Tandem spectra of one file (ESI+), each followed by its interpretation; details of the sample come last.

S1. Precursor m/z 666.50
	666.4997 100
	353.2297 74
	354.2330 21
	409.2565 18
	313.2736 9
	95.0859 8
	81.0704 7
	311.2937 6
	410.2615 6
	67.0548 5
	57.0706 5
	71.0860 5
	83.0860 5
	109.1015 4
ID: Best ion formula, uncertain: C37H70NaO8+. Eluted at 502 s.

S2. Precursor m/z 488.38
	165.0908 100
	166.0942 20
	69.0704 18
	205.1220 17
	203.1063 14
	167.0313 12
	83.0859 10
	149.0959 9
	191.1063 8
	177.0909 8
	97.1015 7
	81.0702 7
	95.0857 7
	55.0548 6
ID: Low-mass fragments fit 97.1015 C7H13+, 95.0857 C7H11+, 83.0859 C6H11+, 81.0702 C6H9+, 69.0704 C5H9+, 55.0548 C4H7+. Eluted at 493 s.

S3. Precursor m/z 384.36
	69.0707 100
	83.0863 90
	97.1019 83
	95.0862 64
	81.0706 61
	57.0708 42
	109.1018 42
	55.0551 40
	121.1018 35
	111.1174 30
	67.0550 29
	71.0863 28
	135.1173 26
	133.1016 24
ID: Low-mass fragments fit 111.1174 C8H15+, 109.1018 C8H13+, 97.1019 C7H13+, 95.0862 C7H11+, 83.0863 C6H11+, 81.0706 C6H9+. Eluted at 474 s.

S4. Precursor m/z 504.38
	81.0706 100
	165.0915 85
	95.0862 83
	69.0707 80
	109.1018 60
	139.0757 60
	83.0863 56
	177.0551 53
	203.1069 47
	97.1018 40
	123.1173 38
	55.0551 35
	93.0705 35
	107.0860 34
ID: Low-mass fragments fit 165.0915 C10H13O2+, 139.0757 C8H11O2+, 123.1173 C9H15+, 109.1018 C8H13+, 107.0860 C8H11+, 97.1018 C7H13+, 95.0862 C7H11+, 93.0705 C7H9+, 83.0863 C6H11+, 81.0706 C6H9+. Eluted at 477 s.

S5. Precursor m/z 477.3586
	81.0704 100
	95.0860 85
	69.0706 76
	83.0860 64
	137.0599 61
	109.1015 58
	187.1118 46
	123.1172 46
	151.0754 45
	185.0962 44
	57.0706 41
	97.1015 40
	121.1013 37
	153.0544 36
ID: Low-mass fragments fit 123.1172 C9H15+, 109.1015 C8H13+, 97.1015 C7H13+, 95.0860 C7H11+, 83.0860 C6H11+, 81.0704 C6H9+, 69.0706 C5H9+, 57.0706 C4H9+. Eluted at 492 s.

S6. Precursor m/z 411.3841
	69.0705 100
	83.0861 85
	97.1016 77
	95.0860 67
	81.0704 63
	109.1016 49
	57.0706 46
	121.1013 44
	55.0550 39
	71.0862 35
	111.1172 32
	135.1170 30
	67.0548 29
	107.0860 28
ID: Low-mass fragments fit 111.1172 C8H15+, 109.1016 C8H13+, 107.0860 C8H11+, 97.1016 C7H13+, 95.0860 C7H11+, 83.0861 C6H11+, 81.0704 C6H9+, 71.0862 C5H11+, 69.0705 C5H9+, 67.0548 C5H7+, 57.0706 C4H9+, 55.0550 C4H7+. Eluted at 503 s.

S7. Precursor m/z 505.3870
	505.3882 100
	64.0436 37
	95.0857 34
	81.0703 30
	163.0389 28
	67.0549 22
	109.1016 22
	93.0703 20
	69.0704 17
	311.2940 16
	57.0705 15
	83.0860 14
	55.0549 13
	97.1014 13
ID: Low-mass fragments fit 109.1016 C8H13+, 97.1014 C7H13+, 95.0857 C7H11+, 93.0703 C7H9+, 83.0860 C6H11+, 81.0703 C6H9+, 69.0704 C5H9+, 67.0549 C5H7+, 57.0705 C4H9+, 55.0549 C4H7+. Eluted at 498 s.

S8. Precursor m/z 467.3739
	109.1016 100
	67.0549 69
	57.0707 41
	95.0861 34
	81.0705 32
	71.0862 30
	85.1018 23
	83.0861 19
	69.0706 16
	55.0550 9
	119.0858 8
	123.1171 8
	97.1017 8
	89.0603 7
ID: Low-mass fragments fit 123.1171 C9H15+, 119.0858 C9H11+, 109.1016 C8H13+, 97.1017 C7H13+, 95.0861 C7H11+, 89.0603 C4H9O2+, 85.1018 C6H13+, 83.0861 C6H11+, 81.0705 C6H9+, 71.0862 C5H11+, 69.0706 C5H9+, 67.0549 C5H7+, 55.0550 C4H7+. Eluted at 504 s.

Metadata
Sample origin: Euphorbiaceae
Instrument: Q-Exactive Plus
Preparation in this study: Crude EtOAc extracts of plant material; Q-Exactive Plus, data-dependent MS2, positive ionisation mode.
Method: Q-Exactive Plus, ddMS2, positive mode
Material: plant crude extract
Extract: ethyl acetate
Setting: New Caledonia
Study: New Caledonian Euphorbiaceae part1
